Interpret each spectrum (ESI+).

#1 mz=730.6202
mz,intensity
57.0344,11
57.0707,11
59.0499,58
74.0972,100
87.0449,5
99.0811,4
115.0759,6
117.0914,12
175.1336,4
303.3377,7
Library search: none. No formula scored well. Fragments with one fitting formula: 117.0914 C6H13O2+, 115.0759 C6H11O2+, 74.0972 C4H12N+. Retention time: 13.7 min.

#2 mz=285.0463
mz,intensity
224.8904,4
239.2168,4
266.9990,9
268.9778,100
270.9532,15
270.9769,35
Likely inorganic or metal-containing ion. Estimated probability 0.80. Retention time: 16.6 min.

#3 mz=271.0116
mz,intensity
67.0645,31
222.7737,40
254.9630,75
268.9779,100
Likely inorganic or metal-containing ion. Estimated probability 0.65. Retention time: 17.2 min.

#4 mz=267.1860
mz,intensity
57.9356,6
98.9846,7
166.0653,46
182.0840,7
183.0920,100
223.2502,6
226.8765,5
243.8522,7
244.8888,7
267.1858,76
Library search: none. Tentative formulas, best first: C18H23N2+ (score 0.87, explains 45%). If right, neutral C18H22N2, [M+H]+. If C18H23N2+: fragments: 183.0920 C12H11N2+, 166.0653 C12H8N+. Retention time: 15.3 min.

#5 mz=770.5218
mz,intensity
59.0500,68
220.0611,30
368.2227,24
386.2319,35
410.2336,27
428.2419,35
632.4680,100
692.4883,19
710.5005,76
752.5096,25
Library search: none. No formula scored well. Retention time: 13.5 min.

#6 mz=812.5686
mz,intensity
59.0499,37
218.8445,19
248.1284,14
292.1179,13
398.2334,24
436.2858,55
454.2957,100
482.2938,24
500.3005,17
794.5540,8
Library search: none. No formula scored well. Retention time: 13.6 min.

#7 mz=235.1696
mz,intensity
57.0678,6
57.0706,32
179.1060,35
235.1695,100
C15H23O2+; most likely C15H22O2 as [M+H]+. No structure assigned. Retention time: 16.7 min.

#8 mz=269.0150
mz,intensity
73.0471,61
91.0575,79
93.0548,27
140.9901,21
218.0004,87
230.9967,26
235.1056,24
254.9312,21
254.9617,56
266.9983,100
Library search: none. No formula scored well. Retention time: 16.8 min.

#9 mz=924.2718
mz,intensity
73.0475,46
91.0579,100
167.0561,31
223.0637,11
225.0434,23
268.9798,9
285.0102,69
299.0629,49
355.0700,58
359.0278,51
Likely siloxane background ion. Estimated probability 0.95. Retention time: 14.1 min.

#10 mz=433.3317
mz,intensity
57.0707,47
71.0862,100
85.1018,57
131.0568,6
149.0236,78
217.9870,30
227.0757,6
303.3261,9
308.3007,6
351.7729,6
C27H45O4+; most likely C27H44O4 as [M+H]+. No structure assigned. Likely class: Benzene and substituted derivatives. Estimated probability 0.90. Retention time: 16.0 min.
Assigned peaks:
  m/z 57.0707 C4H9+
  m/z 71.0862 C5H11+
  m/z 85.1018 C6H13+
  m/z 149.0236 C8H5O3+
Structure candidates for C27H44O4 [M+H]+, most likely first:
  CC(C)CCCCCCCOC(=O)c1ccccc1C(=O)OCCCCCCC(C)C (14%)
  2-O-decyl 1-O-nonyl benzene-1,2-dicarboxylate, CCCCCCCCCCOC(=O)c1ccccc1C(=O)OCCCCCCCCC (9%)
  other (77%)

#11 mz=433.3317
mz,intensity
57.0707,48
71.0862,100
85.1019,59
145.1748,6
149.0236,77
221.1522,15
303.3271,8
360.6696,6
C27H45O4+; most likely C27H44O4 as [M+H]+. No structure assigned. Estimated probability 0.91. Retention time: 17.5 min.
Assigned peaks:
  m/z 57.0707 C4H9+
  m/z 71.0862 C5H11+
  m/z 85.1019 C6H13+
  m/z 149.0236 C8H5O3+
Structure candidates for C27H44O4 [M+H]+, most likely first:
  CC(C)CCCCCCCOC(=O)c1ccccc1C(=O)OCCCCCCC(C)C (14%)
  2-O-decyl 1-O-nonyl benzene-1,2-dicarboxylate, CCCCCCCCCCOC(=O)c1ccccc1C(=O)OCCCCCCCCC (9%)
  other (77%)

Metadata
Acquired on: Q Exactive HF
Study design: Method validation of native metabolomics, where chymotrypsin is infused post-column to detect protein-small molecule binding. Runs include a cyanobacterial crude extract, blanks, QC and standards or purified compounds tested for binding.
Material: PAINS compound standards
Run type: standard
Dataset: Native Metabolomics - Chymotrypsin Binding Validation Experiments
